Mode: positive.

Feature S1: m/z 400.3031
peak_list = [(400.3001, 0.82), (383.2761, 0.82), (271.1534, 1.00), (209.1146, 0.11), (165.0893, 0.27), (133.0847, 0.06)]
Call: Losses from the precursor: NH3 to 383.2761. Formula candidates: C20H43NNaO5+ (score 0.14, explains 87%). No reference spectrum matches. Retention time: 460 s.

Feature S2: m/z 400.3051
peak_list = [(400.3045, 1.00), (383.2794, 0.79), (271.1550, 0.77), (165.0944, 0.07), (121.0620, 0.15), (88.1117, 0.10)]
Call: [M+NH4]+ of C22H38O5; a weak lead is Triton X-45(n=4), CC(C)(C)CC(C)(C)c1ccc(OCCOCCOCCOCCO)cc1 or something close to it. Retention time: 315 s.
Peak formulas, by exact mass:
400.3045 precursor
383.2794 C22H39O5+ (NH3 lost)
271.1550 C14H23O5+ (C8H19N lost)
Candidates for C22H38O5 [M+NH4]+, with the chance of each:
Triton X-45(n=4), CC(C)(C)CC(C)(C)c1ccc(OCCOCCOCCOCCO)cc1 (0.40)
CCCCCC(C)(C)c1ccc(OCCOCCOCCOCCO)cc1 (0.03)
something else (0.57)

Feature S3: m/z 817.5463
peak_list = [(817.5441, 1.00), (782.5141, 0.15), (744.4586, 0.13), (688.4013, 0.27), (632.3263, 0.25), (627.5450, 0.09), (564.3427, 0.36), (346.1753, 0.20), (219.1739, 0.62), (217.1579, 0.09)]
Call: Likely formula C48H69N3O7 ([M+NH4]+, ion C48H73N4O7+). Retention time: 321 s.
Peak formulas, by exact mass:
817.5441 precursor
782.5141 C48H68N3O6+ (H2O + NH3 lost)
744.4586 C44H62N3O7+ (C4H11N lost)
564.3427 C33H46N3O5+
346.1753 C18H24N3O4+
219.1739 C15H23O+
217.1579 C15H21O+
Candidates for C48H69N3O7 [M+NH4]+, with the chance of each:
CC(C)(C)c1cc(Cn2c(=O)n(Cc3cc(C(C)(C)C)c(O)c(C(C)(C)C)c3)c(=O)n(C(O)c3cc(C(C)(C)C)c(O)c(C(C)(C)C)c3)c2=O)cc(C(C)(C)C)c1O (in silico) (0.12)
CC(C)(C)c1cc(Cn2c(=O)n(Cc3cc(C(C)(C)C)c(O)c(C(C)(C)C)c3)c(=O)n(Cc3cc(C(C)(C)C)c(O)c(C(C)(C)CO)c3)c2=O)cc(C(C)(C)C)c1O (in silico) (0.04)
something else (0.84)

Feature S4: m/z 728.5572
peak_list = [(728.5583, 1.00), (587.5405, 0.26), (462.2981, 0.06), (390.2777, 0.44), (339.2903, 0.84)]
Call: Tentatively the lipid PE O-36:3 (C41H78NO7P, [M+H]+). Retention time: 432 s.
Peak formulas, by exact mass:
728.5583 precursor
587.5405 C39H71O3+ (C2H8NO4P lost)
462.2981 C23H45NO6P+
339.2903 C21H39O3+

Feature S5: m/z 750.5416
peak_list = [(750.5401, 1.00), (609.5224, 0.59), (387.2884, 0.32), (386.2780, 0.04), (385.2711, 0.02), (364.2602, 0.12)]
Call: Ion formula C43H77NO7P+; adduct and structure open. Retention time: 398 s.

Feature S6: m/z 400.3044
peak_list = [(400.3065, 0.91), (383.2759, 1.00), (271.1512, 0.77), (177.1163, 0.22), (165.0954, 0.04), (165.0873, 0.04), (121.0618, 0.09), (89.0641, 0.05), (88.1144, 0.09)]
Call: Ion formula C22H42NO5+; adduct and structure open. This scan alone may not settle the call. Retention time: 473 s.

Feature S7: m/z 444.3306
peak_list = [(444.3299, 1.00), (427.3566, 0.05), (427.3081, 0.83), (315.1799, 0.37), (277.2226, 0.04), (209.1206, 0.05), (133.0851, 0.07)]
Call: [M+NH4]+ of C24H42O6; a weak lead is CC(C)(C)CC(C)(C)c1ccc(OCCOCCOCCOCCOCCO)cc1 or something close to it. Class: Benzene and substituted derivatives. Retention time: 478 s.
Peak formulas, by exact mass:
444.3299 precursor
427.3081 C24H43O6+ (NH3 lost)
315.1799 C16H27O6+ (C8H19N lost)
Candidates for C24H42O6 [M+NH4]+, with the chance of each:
CC(C)(C)CC(C)(C)c1ccc(OCCOCCOCCOCCOCCO)cc1 (0.42)
CCCCCC(C)(C)c1ccc(OCCOCCOCCOCCOCCO)cc1 (0.05)
something else (0.53)

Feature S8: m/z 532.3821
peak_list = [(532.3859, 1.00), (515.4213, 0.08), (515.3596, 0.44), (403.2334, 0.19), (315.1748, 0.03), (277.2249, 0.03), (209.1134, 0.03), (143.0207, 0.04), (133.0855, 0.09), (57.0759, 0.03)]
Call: [M+NH4]+ of C28H50O8; best candidate, uncertain: CC(C)(C)CC(C)(C)c1ccc(OCCOCCOCCOCCOCCOCCOCCO)cc1. Class: Benzene and substituted derivatives. Retention time: 478 s.
Peak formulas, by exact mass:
532.3859 precursor
515.3596 C28H51O8+ (NH3 lost)
403.2334 C20H35O8+ (C8H19N lost)
Candidates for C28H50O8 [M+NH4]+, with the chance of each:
CC(C)(C)CC(C)(C)c1ccc(OCCOCCOCCOCCOCCOCCOCCO)cc1 (0.70)
CCCCCC(C)(C)c1ccc(OCCOCCOCCOCCOCCOCCOCCO)cc1 (0.05)
something else (0.25)

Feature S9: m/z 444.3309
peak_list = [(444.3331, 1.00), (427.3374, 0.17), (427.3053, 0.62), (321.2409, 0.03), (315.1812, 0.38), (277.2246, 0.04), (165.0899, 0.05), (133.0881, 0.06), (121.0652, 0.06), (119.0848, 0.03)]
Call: Likely CC(C)(C)CC(C)(C)c1ccc(OCCOCCOCCOCCOCCO)cc1 (C24H42O6, [M+NH4]+). This scan alone may not settle the call. Retention time: 315 s.
Peak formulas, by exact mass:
444.3331 precursor
427.3053 C24H43O6+ (NH3 lost)
315.1812 C16H27O6+ (*c1ccc(OCCOCCOCCOCCOCCO)cc1)
121.0652 C8H9O+
119.0848 C9H11+
Candidates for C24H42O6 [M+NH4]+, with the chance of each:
CC(C)(C)CC(C)(C)c1ccc(OCCOCCOCCOCCOCCO)cc1 (0.71)
something else (0.29)

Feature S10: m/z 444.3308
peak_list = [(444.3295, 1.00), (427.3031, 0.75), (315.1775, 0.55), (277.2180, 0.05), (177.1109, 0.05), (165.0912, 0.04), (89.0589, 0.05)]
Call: [M+NH4]+ of C24H42O6; a weak lead is CC(C)(C)CC(C)(C)c1ccc(OCCOCCOCCOCCOCCO)cc1 or something close to it. Retention time: 488 s.
Peak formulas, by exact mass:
444.3295 precursor
427.3031 C24H43O6+ (NH3 lost)
165.0912 C10H13O2+
Candidates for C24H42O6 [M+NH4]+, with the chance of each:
CC(C)(C)CC(C)(C)c1ccc(OCCOCCOCCOCCOCCO)cc1 (0.45)
something else (0.55)

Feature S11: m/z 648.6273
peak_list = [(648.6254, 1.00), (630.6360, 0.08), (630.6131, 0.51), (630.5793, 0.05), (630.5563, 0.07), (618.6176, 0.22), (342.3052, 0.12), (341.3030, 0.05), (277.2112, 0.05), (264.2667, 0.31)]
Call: Ion formula C42H82NO3+; adduct and structure open. This scan alone may not settle the call. Retention time: 494 s.

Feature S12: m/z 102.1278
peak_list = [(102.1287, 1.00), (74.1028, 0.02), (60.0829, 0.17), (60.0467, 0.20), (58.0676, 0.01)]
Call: Ion formula probably C6H16N+. Retention time: 314 s.

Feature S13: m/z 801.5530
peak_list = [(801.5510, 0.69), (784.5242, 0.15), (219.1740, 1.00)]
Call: [M+NH4]+ of C48H69N3O6; best candidate, uncertain: Irganox 3114, CC(C)(C)c1cc(Cn2c(=O)n(Cc3cc(C(C)(C)C)c(O)c(C(C)(C)C)c3)c(=O)n(Cc3cc(C(C)(C)C)c(O)c(C(C)(C)C)c3)c2=O)cc(C(C)(C)C)c1O. Retention time: 334 s.
Peak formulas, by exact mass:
801.5510 precursor
784.5242 C48H70N3O6+ (NH3 lost)
219.1740 C15H23O+
Candidates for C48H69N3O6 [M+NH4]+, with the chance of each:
Irganox 3114, CC(C)(C)c1cc(Cn2c(=O)n(Cc3cc(C(C)(C)C)c(O)c(C(C)(C)C)c3)c(=O)n(Cc3cc(C(C)(C)C)c(O)c(C(C)(C)C)c3)c2=O)cc(C(C)(C)C)c1O (0.65)
something else (0.35)

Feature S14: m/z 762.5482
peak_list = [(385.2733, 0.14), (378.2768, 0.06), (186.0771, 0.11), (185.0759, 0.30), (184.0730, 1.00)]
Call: Ion formula probably C44H77NO7P+. Retention time: 402 s.
Peak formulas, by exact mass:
184.0730 C5H15NO4P+

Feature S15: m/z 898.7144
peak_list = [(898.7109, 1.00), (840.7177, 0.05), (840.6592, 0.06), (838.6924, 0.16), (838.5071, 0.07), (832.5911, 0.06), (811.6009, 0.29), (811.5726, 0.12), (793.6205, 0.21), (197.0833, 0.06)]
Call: Losses from the precursor: C2H4O2 to 838.6924. Formula: undetermined. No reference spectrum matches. Retention time: 513 s.

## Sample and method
Sample origin: Rattus norvegicus
Sample: strain: low capacity runner (LCR); material: isolated skeletal muscle mitochondria (gastrocnemius); method: positive mode; treatment: rest (no exercise)
Data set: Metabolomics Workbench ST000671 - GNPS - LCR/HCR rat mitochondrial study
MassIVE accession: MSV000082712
